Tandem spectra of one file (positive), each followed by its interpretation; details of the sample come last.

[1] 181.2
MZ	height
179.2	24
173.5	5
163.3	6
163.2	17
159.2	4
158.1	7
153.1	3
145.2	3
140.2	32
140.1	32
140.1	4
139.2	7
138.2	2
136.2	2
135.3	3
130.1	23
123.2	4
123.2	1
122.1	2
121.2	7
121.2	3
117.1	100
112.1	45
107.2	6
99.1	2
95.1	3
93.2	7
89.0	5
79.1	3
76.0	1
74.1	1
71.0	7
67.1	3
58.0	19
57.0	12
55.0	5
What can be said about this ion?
Best ion formula, uncertain: C11H21N2+. This spectrum alone may not be enough to confirm it. Observed at 41 s.

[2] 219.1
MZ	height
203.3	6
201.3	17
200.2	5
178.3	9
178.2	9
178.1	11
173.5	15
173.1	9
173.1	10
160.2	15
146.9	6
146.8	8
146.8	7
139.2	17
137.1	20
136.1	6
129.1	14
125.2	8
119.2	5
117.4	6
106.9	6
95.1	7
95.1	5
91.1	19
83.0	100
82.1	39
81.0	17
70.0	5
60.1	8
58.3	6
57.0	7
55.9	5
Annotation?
Best ion formula, uncertain: C9H19N2O4+. This spectrum alone may not be enough to confirm it. Observed at 48 s.

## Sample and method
Listed for the study as a whole: Synechococcus, environmental samples
Mass spectrometer: Orbitrap ID-X
Method: Orbitrap ID-X, positive mode, MS2
Extract: PPL solid-phase extraction
Project: DOM Interlab-LCMS 2021 - lab13
